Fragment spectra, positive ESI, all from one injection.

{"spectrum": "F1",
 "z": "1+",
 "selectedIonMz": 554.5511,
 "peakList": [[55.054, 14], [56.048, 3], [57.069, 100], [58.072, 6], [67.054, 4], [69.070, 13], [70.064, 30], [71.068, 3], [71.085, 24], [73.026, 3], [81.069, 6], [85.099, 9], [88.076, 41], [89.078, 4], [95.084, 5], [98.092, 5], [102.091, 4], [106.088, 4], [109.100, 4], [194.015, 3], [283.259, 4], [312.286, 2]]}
Fragments: 71.085 C5H11+, 57.069 C4H9+. Tentative composition C35H72NO3+. (p = 0.88). Eluted at 166 s.

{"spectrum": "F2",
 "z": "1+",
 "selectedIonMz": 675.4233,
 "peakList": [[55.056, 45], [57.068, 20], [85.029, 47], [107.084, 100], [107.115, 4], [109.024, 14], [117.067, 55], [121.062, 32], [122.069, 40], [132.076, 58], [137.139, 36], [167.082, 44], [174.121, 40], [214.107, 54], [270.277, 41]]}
Small ions: 174.121 C7H16N3O2+, 85.029 C4H5O2+, 55.056 C4H7+. Eluted at 191 s.

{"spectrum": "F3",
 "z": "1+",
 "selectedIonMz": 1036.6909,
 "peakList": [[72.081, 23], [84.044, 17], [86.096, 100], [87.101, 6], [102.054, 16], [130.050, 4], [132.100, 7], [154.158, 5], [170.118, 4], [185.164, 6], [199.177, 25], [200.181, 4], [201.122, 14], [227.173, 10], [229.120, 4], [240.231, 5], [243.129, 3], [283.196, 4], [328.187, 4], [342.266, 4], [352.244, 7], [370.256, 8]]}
Fragment formulas: 102.054 C4H8NO2+, 86.096 C5H12N+, 84.044 C4H6NO+, 72.081 C4H10N+. C53H94N7O13+; most likely C53H93N7O13 as [M+H]+. No structure assigned. Class: Peptidomimetics. (p = 0.97). Eluted at 170 s.
Ranked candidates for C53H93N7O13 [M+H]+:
Surfactin C, CC(C)CCCCCCCCCC1CC(O)=NC(CCC(=O)O)C(O)=NC(CC(C)C)C(O)=NC(CC(C)C)C(O)=NC(C(C)C)C(O)=NC(CC(=O)O)C(O)=NC(CC(C)C)C(O)=NC(CC(C)C)C(=O)O1 30%
CCCCCCCCCCCCC1CC(=O)NC(CCC(=O)O)C(=O)NC(CC(C)C)C(=O)NC(CC(C)C)C(=O)NC(C(C)C)C(=O)NC(CC(=O)O)C(=O)NC(CC(C)C)C(=O)NC(CC(C)C)C(=O)O1 8%
CCC(C)CCCCCCCCC1CC(O)=NC(CCC(=O)O)C(O)=NC(CC(C)C)C(O)=NC(CC(C)C)C(O)=NC(C(C)C)C(O)=NC(CC(=O)O)C(O)=NC(CC(C)C)C(O)=NC(CC(C)C)C(=O)O1 7%
CCC(C)CCCCCCCCC1CC(=O)NC(CCC(=O)O)C(=O)NC(CC(C)C)C(=O)NC(CC(C)C)C(=O)NC(C(C)C)C(=O)NC(CC(=O)O)C(=O)NC(CC(C)C)C(=O)NC(C(C)CC)C(=O)O1 5%
[Ile7]-surfactin, CCC(C)C1NC(=O)C(CC(C)C)NC(=O)C(CC(=O)O)NC(=O)C(C(C)C)NC(=O)C(CC(C)C)NC(=O)C(CC(C)C)NC(=O)C(CCC(=O)O)NC(=O)CC(CCCCCCCCCC(C)C)OC1=O 4%
something else 46%

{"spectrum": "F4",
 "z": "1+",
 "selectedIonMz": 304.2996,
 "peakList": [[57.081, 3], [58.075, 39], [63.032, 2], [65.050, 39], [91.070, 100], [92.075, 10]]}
Ion formula C21H38N+; adduct and structure open. Much of the strong signal is not assigned to this ion. Eluted at 149 s.

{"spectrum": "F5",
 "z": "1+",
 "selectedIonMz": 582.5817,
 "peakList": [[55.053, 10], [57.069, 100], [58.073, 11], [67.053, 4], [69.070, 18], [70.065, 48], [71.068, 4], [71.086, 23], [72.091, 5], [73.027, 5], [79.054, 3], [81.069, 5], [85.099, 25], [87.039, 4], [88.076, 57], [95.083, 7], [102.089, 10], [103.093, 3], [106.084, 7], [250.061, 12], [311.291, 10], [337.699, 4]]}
Candidate ion formulas, none certain: C37H76NO3+ (76% of fragment height). If right, neutral C37H75NO3, [M+H]+. Under C37H76NO3+: fragments: 88.076 C4H10NO+, 85.099 C6H13+, 70.065 C4H8N+, 57.069 C4H9+. Eluted at 209 s.

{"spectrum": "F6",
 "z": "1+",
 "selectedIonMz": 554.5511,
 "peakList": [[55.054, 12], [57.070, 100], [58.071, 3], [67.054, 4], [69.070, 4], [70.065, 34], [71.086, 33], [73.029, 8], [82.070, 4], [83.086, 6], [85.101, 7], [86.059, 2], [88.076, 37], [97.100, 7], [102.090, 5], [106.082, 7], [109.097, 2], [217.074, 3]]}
Fragments: 73.029 C3H5O2+, 71.086 C5H11+, 57.070 C4H9+, 55.054 C4H7+. Tentative composition C35H72NO3+. (p = 0.88). Eluted at 192 s.

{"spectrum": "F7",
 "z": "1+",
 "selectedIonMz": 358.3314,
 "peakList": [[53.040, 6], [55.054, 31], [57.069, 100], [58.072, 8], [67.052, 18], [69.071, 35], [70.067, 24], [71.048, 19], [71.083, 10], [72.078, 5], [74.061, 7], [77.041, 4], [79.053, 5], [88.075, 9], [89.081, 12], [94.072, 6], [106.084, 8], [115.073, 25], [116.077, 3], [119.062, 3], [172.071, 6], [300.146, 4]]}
Fragment formulas: 71.048 C4H7O+, 69.071 C5H9+, 57.069 C4H9+, 55.054 C4H7+. Tentative composition C21H44NO3+. (p = 0.75). Eluted at 142 s.

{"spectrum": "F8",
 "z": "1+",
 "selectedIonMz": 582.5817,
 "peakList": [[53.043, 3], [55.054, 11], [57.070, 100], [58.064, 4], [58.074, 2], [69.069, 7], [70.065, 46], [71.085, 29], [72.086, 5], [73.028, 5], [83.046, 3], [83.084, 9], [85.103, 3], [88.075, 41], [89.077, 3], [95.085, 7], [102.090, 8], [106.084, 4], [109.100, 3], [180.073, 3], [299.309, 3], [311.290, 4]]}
Candidate ion formulas, none certain: C37H76NO3+ (77% of fragment height). If right, neutral C37H75NO3, [M+H]+. Under C37H76NO3+: fragment formulas: 88.075 C4H10NO+, 70.065 C4H8N+, 57.070 C4H9+. Eluted at 175 s.

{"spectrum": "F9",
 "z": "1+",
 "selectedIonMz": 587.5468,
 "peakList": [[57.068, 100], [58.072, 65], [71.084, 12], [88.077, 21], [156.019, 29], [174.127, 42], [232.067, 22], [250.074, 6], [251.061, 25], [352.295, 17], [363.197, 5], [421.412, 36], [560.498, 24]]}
Ion formula C36H72N2NaO2+; adduct and structure open. This ion alone may not settle the call. Eluted at 210 s.

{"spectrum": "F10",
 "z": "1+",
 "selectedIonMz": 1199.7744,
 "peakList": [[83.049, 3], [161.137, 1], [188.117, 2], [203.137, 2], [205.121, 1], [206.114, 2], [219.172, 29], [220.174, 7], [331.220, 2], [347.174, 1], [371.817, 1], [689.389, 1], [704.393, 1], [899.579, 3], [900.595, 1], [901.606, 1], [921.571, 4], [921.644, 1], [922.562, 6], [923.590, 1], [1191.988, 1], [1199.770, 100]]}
Likely Antioxidant 1010, CC(C)(C)c1cc(CCC(=O)OCC(COC(=O)CCc2cc(C(C)(C)C)c(O)c(C(C)(C)C)c2)(COC(=O)CCc2cc(C(C)(C)C)c(O)c(C(C)(C)C)c2)COC(=O)CCc2cc(C(C)(C)C)c(O)c(C(C)(C)C)c2)cc(C(C)(C)C)c1O (C73H108O12, [M+Na]+). (p = 0.88). Eluted at 202 s.
Ranked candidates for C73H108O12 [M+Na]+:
Antioxidant 1010, CC(C)(C)c1cc(CCC(=O)OCC(COC(=O)CCc2cc(C(C)(C)C)c(O)c(C(C)(C)C)c2)(COC(=O)CCc2cc(C(C)(C)C)c(O)c(C(C)(C)C)c2)COC(=O)CCc2cc(C(C)(C)C)c(O)c(C(C)(C)C)c2)cc(C(C)(C)C)c1O 88%
something else 12%

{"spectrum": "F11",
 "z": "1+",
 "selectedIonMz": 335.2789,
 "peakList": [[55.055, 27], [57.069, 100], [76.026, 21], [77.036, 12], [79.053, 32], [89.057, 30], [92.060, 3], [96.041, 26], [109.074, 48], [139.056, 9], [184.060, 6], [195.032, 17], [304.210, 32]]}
Tentative composition C18H39O5+. This scan alone may not settle the call. Eluted at 142 s.

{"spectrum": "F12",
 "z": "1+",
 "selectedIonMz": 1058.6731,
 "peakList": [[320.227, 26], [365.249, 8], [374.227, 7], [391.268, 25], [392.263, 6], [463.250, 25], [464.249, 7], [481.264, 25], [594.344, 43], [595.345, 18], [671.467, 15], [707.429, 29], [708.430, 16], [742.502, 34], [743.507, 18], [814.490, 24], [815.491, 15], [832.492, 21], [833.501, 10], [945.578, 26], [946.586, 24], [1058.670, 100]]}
C53H93N7NaO13+; most likely C53H93N7O13 as [M+Na]+. No structure assigned. Class: Peptidomimetics. This scan alone may not settle the call. (p = 0.86). Eluted at 172 s.
Ranked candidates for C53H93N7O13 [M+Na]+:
CC(C)CCCCCCCCCCC1OC(=O)C(CC(C)C)NC(=O)C(CC(C)C)NC(=O)C(CC(=O)O)NC(=O)C(C(C)C)NC(=O)C(CC(C)C)NC(=O)C(CC(C)C)NC(=O)C(CCC(=O)O)NC1=O 18%
CCCCCCCCCCCCC1CC(=O)NC(CCC(=O)O)C(=O)NC(CC(C)C)C(=O)NC(CC(C)C)C(=O)NC(C(C)C)C(=O)NC(CC(=O)O)C(=O)NC(CC(C)C)C(=O)NC(CC(C)C)C(=O)O1 5%
CCC(C)CCCCCCCCC1CC(=O)NC(CCC(=O)O)C(=O)NC(CC(C)C)C(=O)NC(CC(C)C)C(=O)NC(C(C)C)C(=O)NC(CC(=O)O)C(=O)NC(CC(C)C)C(=O)NC(C(C)CC)C(=O)O1 3%
Surfactin C, CC(C)CCCCCCCCCC1CC(O)=NC(CCC(=O)O)C(O)=NC(CC(C)C)C(O)=NC(CC(C)C)C(O)=NC(C(C)C)C(O)=NC(CC(=O)O)C(O)=NC(CC(C)C)C(O)=NC(CC(C)C)C(=O)O1 3%
something else 71%

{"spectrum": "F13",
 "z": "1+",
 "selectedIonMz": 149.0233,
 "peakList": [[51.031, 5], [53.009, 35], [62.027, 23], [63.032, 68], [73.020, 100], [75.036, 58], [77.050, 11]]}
Tentative composition C8H5O3+. This scan alone may not settle the call. Much of the strong signal is not assigned to this ion. Eluted at 149 s.

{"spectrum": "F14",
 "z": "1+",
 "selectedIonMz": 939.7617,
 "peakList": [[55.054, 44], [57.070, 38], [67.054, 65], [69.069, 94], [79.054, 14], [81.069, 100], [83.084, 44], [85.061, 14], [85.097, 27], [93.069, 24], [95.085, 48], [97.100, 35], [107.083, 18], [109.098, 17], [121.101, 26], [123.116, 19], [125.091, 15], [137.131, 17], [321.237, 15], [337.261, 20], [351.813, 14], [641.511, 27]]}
Fragment formulas: 95.085 C7H11+, 83.084 C6H11+, 81.069 C6H9+, 69.069 C5H9+, 67.054 C5H7+, 55.054 C4H7+. C57H104NaO8+; most likely C57H104O8 as [M+Na]+. No structure assigned. (p = 0.77). Eluted at 206 s.

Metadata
Sample origin: Antarctic bacteria
Acquired on: Agilent QTOF
Preparation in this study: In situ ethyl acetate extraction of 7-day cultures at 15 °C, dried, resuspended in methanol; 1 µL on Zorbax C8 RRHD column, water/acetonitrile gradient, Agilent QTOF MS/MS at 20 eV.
Medium: YES
Study: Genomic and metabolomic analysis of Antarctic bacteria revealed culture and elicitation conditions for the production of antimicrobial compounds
Tags: Metabolome, Antarctic, Bacteria
